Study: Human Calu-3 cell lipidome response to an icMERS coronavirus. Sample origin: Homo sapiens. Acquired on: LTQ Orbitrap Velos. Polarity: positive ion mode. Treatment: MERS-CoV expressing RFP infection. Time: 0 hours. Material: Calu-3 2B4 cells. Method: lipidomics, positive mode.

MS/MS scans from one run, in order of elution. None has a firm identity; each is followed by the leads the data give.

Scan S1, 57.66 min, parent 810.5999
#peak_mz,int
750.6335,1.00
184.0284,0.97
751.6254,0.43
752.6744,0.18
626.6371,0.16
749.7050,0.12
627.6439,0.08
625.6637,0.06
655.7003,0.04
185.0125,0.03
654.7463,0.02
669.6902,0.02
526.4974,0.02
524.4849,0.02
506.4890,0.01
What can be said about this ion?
Best ion formula, uncertain: C46H85NO8P+.

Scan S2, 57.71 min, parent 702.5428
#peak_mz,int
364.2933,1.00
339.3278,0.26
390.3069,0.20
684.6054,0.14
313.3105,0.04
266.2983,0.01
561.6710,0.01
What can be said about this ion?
Best ion formula, uncertain: C39H77NO7P+. This scan alone may not settle the call. Much of the strong signal is not assigned to this ion.

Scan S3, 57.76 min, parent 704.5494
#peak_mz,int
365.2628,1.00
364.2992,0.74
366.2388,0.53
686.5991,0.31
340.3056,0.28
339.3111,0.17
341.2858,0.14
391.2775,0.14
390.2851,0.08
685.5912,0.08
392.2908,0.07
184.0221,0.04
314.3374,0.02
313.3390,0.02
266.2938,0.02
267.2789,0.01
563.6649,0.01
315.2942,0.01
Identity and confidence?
Best ion formula, uncertain: C39H77NO7P+. What was isolated is the M+2 isotope of that ion.

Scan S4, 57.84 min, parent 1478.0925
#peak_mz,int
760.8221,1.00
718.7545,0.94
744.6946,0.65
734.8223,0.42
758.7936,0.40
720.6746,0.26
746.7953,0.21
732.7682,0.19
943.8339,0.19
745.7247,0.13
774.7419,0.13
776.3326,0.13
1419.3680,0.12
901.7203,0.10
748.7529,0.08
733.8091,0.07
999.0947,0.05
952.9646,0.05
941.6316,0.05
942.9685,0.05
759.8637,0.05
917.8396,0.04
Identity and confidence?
Best ion formula, uncertain: C82H156N2NaO14P2+. Another ion of the same compound would help confirm this. Much of the strong signal is not assigned to this ion.

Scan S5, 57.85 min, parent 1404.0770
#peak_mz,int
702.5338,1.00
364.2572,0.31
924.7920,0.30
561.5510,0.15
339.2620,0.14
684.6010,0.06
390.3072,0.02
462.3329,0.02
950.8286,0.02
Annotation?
Best ion formula, uncertain: C78H153N2O14P2+. Another ion of the same compound would help confirm this. Much of the strong signal is not assigned to this ion.

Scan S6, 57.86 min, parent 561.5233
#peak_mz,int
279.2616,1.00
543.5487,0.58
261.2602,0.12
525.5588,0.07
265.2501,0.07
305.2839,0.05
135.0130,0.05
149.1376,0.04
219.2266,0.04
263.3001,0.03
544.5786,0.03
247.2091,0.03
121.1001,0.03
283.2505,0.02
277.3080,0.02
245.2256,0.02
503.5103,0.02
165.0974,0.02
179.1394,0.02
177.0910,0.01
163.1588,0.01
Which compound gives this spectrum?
Best ion formula, uncertain: C37H69O3+. This scan alone may not settle the call. Much of the strong signal is not assigned to this ion.

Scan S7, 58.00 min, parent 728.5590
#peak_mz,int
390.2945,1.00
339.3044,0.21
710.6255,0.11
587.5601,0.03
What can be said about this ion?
Best ion formula, uncertain: C41H79NO7P+. This scan alone may not settle the call.

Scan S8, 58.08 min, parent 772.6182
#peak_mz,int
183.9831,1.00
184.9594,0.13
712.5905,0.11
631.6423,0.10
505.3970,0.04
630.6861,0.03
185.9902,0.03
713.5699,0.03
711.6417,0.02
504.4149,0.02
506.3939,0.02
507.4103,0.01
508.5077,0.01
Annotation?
Best ion formula, uncertain: C44H87NO7P+. This scan alone may not settle the call. Much of the strong signal is not assigned to this ion.

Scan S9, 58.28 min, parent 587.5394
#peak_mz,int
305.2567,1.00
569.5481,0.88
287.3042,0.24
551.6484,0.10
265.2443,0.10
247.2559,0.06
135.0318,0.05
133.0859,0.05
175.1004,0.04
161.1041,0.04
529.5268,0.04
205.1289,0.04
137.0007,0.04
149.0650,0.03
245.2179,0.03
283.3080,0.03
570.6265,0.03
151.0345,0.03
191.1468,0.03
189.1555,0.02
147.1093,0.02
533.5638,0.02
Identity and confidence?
Best ion formula, uncertain: C39H71O3+. This scan alone may not settle the call. Much of the strong signal is not assigned to this ion.

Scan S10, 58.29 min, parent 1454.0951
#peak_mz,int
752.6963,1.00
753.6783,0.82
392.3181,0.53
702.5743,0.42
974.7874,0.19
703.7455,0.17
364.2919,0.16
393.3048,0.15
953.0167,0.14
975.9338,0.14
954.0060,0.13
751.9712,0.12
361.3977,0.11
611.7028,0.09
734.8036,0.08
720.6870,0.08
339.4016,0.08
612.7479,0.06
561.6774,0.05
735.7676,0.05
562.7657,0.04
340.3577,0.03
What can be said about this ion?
Best ion formula, uncertain: C80H156N2NaO14P2+. Another ion of the same compound would help confirm this. Much of the strong signal is not assigned to this ion.

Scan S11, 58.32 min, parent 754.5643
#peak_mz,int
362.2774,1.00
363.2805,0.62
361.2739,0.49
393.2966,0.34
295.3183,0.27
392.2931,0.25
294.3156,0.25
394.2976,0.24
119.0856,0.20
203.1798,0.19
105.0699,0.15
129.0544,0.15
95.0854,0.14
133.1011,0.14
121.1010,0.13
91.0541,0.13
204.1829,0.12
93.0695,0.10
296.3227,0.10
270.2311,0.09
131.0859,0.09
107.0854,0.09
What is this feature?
By mass alone: 133.1011 C10H13+, 131.0859 C10H11+, 129.0544 C6H9O3+, 121.1010 C9H13+, 119.0856 C9H11+, 107.0854 C8H11+, 105.0699 C8H9+, 95.0854 C7H11+, 93.0695 C7H9+, 91.0541 C7H7+.

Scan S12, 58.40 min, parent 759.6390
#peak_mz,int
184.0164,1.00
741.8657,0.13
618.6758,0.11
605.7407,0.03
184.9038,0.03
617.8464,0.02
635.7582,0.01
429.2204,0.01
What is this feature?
A weak lead: SM 38:1;O2, C43H87N2O6P, [M+H]+. This scan alone may not settle the call. (p = 0.59).
Peak assignments: 184.0164 C7H7NO3P+

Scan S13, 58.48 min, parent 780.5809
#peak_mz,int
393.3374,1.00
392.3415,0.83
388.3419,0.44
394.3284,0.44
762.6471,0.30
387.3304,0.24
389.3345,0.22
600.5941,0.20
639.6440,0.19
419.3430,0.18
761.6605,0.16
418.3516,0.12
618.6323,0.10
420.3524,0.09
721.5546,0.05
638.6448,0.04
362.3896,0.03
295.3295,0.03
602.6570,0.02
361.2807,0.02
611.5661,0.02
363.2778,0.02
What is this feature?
Best ion formula, uncertain: C45H81NO7P+. What was isolated is the M+2 isotope of that ion. (p = 0.84)

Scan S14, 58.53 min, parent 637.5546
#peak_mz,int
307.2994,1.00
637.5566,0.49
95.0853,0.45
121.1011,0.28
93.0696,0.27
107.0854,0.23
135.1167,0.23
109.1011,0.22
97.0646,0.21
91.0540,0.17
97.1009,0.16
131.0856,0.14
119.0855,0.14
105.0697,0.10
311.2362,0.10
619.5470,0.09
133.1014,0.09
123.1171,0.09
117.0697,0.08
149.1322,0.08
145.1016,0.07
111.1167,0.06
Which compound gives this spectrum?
Best ion formula, uncertain: C43H73O3+.
Peak assignments: 91.0540 C7H7+; 93.0696 C7H9+; 95.0853 C7H11+; 97.0646 C6H9O+; 97.1009 C7H13+; 105.0697 C8H9+; 107.0854 C8H11+; 109.1011 C8H13+; 111.1167 C8H15+; 117.0697 C9H9+; 119.0855 C9H11+; 121.1011 C9H13+; 123.1171 C9H15+; 131.0856 C10H11+; 133.1014 C10H13+; 135.1167 C10H15+; 145.1016 C11H13+; 149.1322 C11H17+; 307.2994 C21H39O+; 311.2362 C22H31O+; 619.5470 C43H71O2+ (loss of H2O); 637.5566 C43H73O3+ precursor

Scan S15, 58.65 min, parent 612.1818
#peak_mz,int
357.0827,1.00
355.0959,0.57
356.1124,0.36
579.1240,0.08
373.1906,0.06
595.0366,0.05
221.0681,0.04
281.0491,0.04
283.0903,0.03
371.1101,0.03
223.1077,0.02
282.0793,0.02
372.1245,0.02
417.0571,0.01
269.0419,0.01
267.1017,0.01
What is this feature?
Likely siloxane background ion. This scan alone may not settle the call. (p = 0.93)
